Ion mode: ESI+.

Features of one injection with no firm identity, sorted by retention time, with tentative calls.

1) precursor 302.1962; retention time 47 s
strong (>30%): 302.194 [precursor]
medium (5-30%): 102.092 [C5H12NO+] 123.116 [C9H15+]
weak (<5%): 79.054 [C6H7+] 85.009 85.067 124.101 155.972 167.971 195.082 221.915 223.107 245.051 263.033 279.060 287.146 291.120 300.164
-> Ion formula probably C15H28NO5+. Estimated probability 0.61.
Structure candidates for C15H27NO5 [M+H]+, most likely first: CC1(C)CC(OC(=O)CCC(=O)O)CC(C)(C)N1CCO (0.09); CCON1C(C)(C)CC(OC(=O)CCC(=O)O)CC1(C)C (0.05); CC(CC=O)CN(C(=O)OC(C)(C)C)C(=O)OC(C)(C)C (0.05); not listed (0.81)

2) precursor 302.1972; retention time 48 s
strong (>30%): 302.196 [precursor]
medium (5-30%): 102.092 [C5H12NO+] 123.117 [C9H15+]
weak (<5%): 85.076 95.085 [C7H11+] 123.078 128.107 [C7H14NO+] 171.026 203.174 207.038 216.979 242.010 245.070 266.091 267.040 274.085 300.143 300.215
-> [M+H]+ of C15H27NO5; best candidate, uncertain: CC1(C)CC(OC(=O)CCC(=O)O)CC(C)(C)N1CCO. This scan alone may not settle the call. Estimated probability 0.56.
Structure candidates for C15H27NO5 [M+H]+, most likely first: CC1(C)CC(OC(=O)CCC(=O)O)CC(C)(C)N1CCO (0.56); CC1(C)CC(O)CC(C)(C)N1CCOC(=O)CCC(=O)O (0.04); CCON1C(C)(C)CC(OC(=O)CCC(=O)O)CC1(C)C (0.03); CC(O)N1C(C)(C)CC(OC(=O)CCC(=O)O)CC1(C)C (0.03); not listed (0.34)

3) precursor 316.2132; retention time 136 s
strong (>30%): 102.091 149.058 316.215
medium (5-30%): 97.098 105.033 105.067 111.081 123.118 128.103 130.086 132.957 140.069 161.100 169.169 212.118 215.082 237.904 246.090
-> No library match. No confident formula. By mass alone: 169.169 C10H21N2+, 123.118 C9H15+, 111.081 C7H11O+.

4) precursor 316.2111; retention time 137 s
strong (>30%): 102.091 [C5H12NO+] 149.059 [C9H9O2+] 316.210 [precursor]
medium (5-30%): 81.033 [C5H5O+] 95.084 [C7H11+] 105.034 [C7H5O+] 116.074 119.066 123.116 [C9H15+] 128.104 133.052 [C8H7NO+•] 152.025 167.052 171.114 213.122 273.907 274.962 283.977
-> Likely formula C16H29NO5 ([M+H]+, ion C16H30NO5+). This scan alone may not settle the call. Estimated probability 0.83.
Structure candidates for C16H29NO5 [M+H]+, most likely first: COC(=O)CCC(=O)OCCN1C(C)(C)CC(O)CC1(C)C (0.08); CC1(C)CC(OC(=O)CCCC(=O)O)CC(C)(C)N1CCO (in silico) (0.03); COC(=O)CCC(=O)OC1CC(C)(C)N(CCO)C(C)(C)C1 (in silico) (0.03); not listed (0.86)

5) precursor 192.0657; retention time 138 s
strong (>30%): 146.059 [C9H8NO+]
medium (5-30%): 128.048 147.060 174.025 174.054 [C10H8NO2+] 192.068
weak (<5%): 132.042 135.045 175.059
-> [M+H]+ of C10H9NO3; best candidate, uncertain: (2-oxo-2,3-dihydro-1H-indol-3-yl)acetic acid, O=C(O)CC1C(O)=Nc2ccccc21. This scan alone may not settle the call. Estimated probability 0.57.
Structure candidates for C10H9NO3 [M+H]+, most likely first: (2-oxo-2,3-dihydro-1H-indol-3-yl)acetic acid, O=C(O)CC1C(O)=Nc2ccccc21 (0.57); 5-hydroxyindole-3-acetic acid, O=C(O)Cc1c[nH]c2ccc(O)cc12 (0.04); not listed (0.39)

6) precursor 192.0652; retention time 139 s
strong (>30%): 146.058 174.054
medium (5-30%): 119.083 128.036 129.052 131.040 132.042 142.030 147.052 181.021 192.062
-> Ion formula C10H10NO3+; adduct and structure open. This scan alone may not settle the call.

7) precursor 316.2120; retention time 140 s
strong (>30%): 102.090 [C5H12NO+] 316.211 [precursor]
medium (5-30%): 81.070 [C6H9+] 82.070 84.081 [C5H10N+] 103.090 105.031 115.041 [C8H5N+•] 123.116 [C9H15+] 129.057 135.117 [C10H15+] 149.063 150.065 181.076 185.173 225.101 243.918 255.159 [C14H23O4+]
-> Likely formula C16H29NO5 ([M+H]+, ion C16H30NO5+). Likely class: Fatty Acyls. This scan alone may not settle the call. Estimated probability 0.90.
Structure candidates for C16H29NO5 [M+H]+, most likely first: COC(=O)CCC(=O)OCCN1C(C)(C)CC(O)CC1(C)C (0.09); CC1(C)CC(OC(=O)CCCC(=O)O)CC(C)(C)N1CCO (in silico) (0.03); COC(=O)CCC(=O)OC1CC(C)(C)N(CCO)C(C)(C)C1 (in silico) (0.03); not listed (0.85)

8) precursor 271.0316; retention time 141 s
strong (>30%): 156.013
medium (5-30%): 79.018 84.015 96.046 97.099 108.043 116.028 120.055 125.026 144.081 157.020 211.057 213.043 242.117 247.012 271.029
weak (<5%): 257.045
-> Likely sulfamethizole, Cc1nnc(NS(=O)(=O)c2ccc(N)cc2)s1 (C9H10N4O2S2, [M+H]+).

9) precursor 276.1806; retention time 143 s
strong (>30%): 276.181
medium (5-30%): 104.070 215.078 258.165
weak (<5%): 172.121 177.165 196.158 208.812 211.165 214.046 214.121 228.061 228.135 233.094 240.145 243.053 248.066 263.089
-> Ion formula probably C13H26NO5+.

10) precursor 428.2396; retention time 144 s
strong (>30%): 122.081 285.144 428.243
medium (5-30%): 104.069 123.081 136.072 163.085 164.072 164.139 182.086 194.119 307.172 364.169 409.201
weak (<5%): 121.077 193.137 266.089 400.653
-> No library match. No confident formula. By mass alone: 123.081 C8H11O+, 122.081 C4H12NO3+.

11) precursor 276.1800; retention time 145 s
strong (>30%): 276.181 [precursor]
medium (5-30%): 104.071 [C4H10NO2+]
weak (<5%): 83.085 [C6H11+] 105.074 136.922 154.120 155.133 174.899 195.068 204.962 222.039 231.150 245.973 252.997 256.053 256.122 258.168 265.087
-> Ion formula probably C13H26NO5+. This scan alone may not settle the call. Estimated probability 0.77.

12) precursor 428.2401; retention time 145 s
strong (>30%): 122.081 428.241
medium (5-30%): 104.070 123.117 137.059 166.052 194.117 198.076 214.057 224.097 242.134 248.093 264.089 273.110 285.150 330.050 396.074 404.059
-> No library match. No confident formula. By mass alone: 123.117 C9H15+, 122.081 C4H12NO3+, 104.070 C4H10NO2+.

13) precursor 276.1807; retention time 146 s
strong (>30%): 276.181 [precursor]
medium (5-30%): 104.070 [C4H10NO2+]
weak (<5%): 105.073 109.096 154.124 162.076 164.061 172.135 258.169 [C13H24NO4+] 259.112 260.006
-> Ion formula probably C13H26NO5+. This scan alone may not settle the call. Estimated probability 0.77.

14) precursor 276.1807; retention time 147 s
strong (>30%): 276.181 [precursor]
medium (5-30%): 104.071 [C4H10NO2+]
weak (<5%): 105.075 113.092 116.075 121.044 134.995 151.050 154.122 [C9H16NO+] 155.127 181.026 185.139 192.985 198.969 248.042 257.126 258.170 [C13H24NO4+] 260.182
-> Ion formula probably C13H26NO5+. Estimated probability 0.53.

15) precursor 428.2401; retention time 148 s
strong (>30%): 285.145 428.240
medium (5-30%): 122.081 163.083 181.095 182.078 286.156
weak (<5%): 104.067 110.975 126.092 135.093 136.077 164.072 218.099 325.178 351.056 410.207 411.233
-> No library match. No confident formula. By mass alone: 126.092 C7H12NO+, 122.081 C4H12NO3+.

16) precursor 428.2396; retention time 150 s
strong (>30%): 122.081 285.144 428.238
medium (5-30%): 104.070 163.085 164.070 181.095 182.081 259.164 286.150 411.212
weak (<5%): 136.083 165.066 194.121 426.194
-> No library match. Candidate ion formulas, none certain: C20H34N3O7+, score 0.71. The first would be C20H33N3O7 as [M+H]+. If C20H34N3O7+: assigned ions: 411.212 C20H31N2O7+, 285.144 C13H21N2O5+, 259.164 C12H23N2O4+, 182.081 C9H12NO3+, 165.066 C8H9N2O2+, 164.070 C9H10NO2+, 122.081 C4H12NO3+, 104.070 C4H10NO2+.

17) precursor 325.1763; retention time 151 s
strong (>30%): 136.076 [C8H10NO+] 164.070 [C9H10NO2+] 182.082 [C9H12NO3+]
medium (5-30%): 83.084 120.062 126.090 137.077 180.064 [C9H10NO3+] 181.107 [C7H17O5+] 183.083 211.035 [C8H7N2O5+] 220.035 226.084 228.082 232.099 274.227 281.128 323.145
-> Ion formula probably C16H25N2O5+. This scan alone may not settle the call. Estimated probability 0.74.

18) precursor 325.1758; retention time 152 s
strong (>30%): 136.075 [C8H10NO+] 164.071 [C9H10NO2+] 182.082 [C9H12NO3+]
medium (5-30%): 120.083 124.074 126.092 [C7H12NO+] 127.094 165.061 183.081 [C13H11O+] 192.080 [C14H10N+] 201.052 [C7H9N2O5+] 201.104 250.043 264.126 271.077 282.084 293.102 306.149
-> Likely formula C16H24N2O5 ([M+H]+, ion C16H25N2O5+). Estimated probability 0.76.

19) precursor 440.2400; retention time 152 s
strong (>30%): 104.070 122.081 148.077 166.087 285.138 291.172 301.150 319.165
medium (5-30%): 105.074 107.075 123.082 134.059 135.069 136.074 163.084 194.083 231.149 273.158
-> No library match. No confident formula. By mass alone: 122.081 C4H12NO3+, 104.070 C4H10NO2+.

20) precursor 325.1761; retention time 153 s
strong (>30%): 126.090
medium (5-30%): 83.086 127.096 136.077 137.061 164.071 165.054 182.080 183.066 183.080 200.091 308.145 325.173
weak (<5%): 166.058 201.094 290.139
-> Ion formula probably C16H25N2O5+. This scan alone may not settle the call.

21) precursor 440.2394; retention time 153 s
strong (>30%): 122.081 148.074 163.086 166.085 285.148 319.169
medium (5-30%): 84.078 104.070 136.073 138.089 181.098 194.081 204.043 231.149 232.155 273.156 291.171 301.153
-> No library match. Candidate ion formulas, none certain: C21H34N3O7+, score 0.11. By mass alone: 122.081 C4H12NO3+, 104.070 C4H10NO2+.

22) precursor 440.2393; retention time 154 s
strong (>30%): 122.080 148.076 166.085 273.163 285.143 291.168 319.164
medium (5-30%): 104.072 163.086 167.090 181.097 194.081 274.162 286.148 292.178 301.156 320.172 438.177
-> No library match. No confident formula. By mass alone: 122.080 C4H12NO3+, 104.072 C4H10NO2+.

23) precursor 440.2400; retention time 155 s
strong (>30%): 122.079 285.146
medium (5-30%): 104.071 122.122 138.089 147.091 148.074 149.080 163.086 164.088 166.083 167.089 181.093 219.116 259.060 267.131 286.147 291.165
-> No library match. No confident formula. By mass alone: 147.091 C9H11N2+, 104.071 C4H10NO2+.

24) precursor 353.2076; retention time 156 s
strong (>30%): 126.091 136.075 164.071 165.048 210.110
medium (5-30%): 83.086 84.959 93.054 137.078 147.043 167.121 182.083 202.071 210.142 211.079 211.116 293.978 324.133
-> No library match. No confident formula. By mass alone: 93.054 C3H9O3+, 83.086 C6H11+.

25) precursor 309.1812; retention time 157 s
strong (>30%): 126.091 [C7H12NO+] 291.171 [C16H23N2O3+]
medium (5-30%): 83.085 [C6H11+] 166.085 [C9H12NO2+] 292.177 [C16H24N2O3+•] 309.184
weak (<5%): 138.091 [C8H12NO+]
-> Likely formula C16H24N2O4 ([M+H]+, ion C16H25N2O4+). This scan alone may not settle the call. Estimated probability 0.85.
